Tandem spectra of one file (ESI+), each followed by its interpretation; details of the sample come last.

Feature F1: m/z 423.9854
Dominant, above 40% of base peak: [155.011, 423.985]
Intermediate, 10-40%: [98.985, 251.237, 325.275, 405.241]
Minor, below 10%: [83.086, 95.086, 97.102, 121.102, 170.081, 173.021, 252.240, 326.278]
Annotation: Small ions: 170.081 C8H12NO3+, 97.102 C7H13+, 95.086 C7H11+. Formula: undetermined. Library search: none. Retention 13.0 min.

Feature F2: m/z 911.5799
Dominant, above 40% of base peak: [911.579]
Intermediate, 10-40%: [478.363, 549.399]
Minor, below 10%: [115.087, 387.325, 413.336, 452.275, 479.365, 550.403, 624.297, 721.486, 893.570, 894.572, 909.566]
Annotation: Mass differences fit H2O to 893.570. Small ions: 115.087 C5H11N2O+. Formula: undetermined. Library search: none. Retention 12.1 min.

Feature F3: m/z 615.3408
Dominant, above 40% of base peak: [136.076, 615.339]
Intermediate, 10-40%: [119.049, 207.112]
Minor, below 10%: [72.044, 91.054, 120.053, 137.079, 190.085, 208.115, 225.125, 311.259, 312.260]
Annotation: Small ions: 136.076 C8H10NO+, 72.044 C3H6NO+. Formula: undetermined. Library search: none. Retention 12.4 min.

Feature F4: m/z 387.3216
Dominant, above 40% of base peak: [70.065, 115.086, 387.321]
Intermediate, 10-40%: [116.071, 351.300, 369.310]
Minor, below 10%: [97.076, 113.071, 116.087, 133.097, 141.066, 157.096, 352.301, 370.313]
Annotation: [M+H]+ of C21H42N2O4; a weak lead is 3-hydroxyhexadecanoyl ornithine, CCCCCCCCCCCCCC(O)CC(=O)NC(CCCN)C(=O)O or something close to it. Class: Carboxylic acids and derivatives. (p = 0.55). Retention 12.1 min.
Assigned peaks: m/z 70.065 C4H8N+ | m/z 115.086 C5H11N2O+ | m/z 116.071 C5H10NO2+ | m/z 133.097 C5H13N2O2+ | m/z 351.300 C21H39N2O2+ (2 H2O lost) | m/z 369.310 C21H41N2O3+ (H2O lost) | m/z 387.321 C21H43N2O4+ (precursor)
Chance of each structure for C21H42N2O4 [M+H]+: 3-hydroxyhexadecanoyl ornithine, CCCCCCCCCCCCCC(O)CC(=O)NC(CCCN)C(=O)O, p=0.55 | something else, p=0.45

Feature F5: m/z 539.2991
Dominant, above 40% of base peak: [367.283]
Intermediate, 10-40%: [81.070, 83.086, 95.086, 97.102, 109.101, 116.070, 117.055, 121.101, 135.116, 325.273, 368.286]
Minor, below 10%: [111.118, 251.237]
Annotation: Ion formula probably C25H48O10P+. Retention 12.8 min.
Assigned peaks: m/z 81.070 C6H9+ | m/z 83.086 C6H11+ | m/z 95.086 C7H11+ | m/z 97.102 C7H13+ | m/z 109.101 C8H13+ | m/z 111.118 C8H15+ | m/z 117.055 C5H9O3+ | m/z 121.101 C9H13+ | m/z 135.116 C10H15+ | m/z 251.237 C17H31O+ | m/z 325.273 C20H37O3+ | m/z 367.283 C22H39O4+ (C3H9O6P lost)

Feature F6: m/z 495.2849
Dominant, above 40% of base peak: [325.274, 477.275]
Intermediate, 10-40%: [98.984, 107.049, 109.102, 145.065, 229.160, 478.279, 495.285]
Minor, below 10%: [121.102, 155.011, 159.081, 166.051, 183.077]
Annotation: C29H39N2O5+; most likely C29H38N2O5 as [M+H]+. No structure assigned. Retention 12.2 min.

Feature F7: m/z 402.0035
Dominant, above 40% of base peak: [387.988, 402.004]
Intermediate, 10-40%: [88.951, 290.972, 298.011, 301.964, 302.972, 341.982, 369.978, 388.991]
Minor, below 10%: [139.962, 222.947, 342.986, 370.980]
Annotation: Reads as inorganic or metal-containing ion. (p = 0.80). Retention 13.0 min.

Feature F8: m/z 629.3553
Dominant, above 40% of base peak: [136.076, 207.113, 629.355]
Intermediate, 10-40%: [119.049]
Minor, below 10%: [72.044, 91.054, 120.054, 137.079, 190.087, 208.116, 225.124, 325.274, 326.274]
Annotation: Small ions: 136.076 C8H10NO+, 91.054 C7H7+. Formula: undetermined. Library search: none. Retention 12.9 min.

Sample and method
Species: Pseudoalteromonas
Instrument: impact II
Study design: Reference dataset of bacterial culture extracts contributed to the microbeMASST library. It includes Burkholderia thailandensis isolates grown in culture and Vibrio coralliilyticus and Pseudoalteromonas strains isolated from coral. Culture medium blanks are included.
Sample: extract: dried (lyophilized) material; material: bacterial culture from coral isolate
Tags: microbeMAAST, Burkholderia, Virbrio
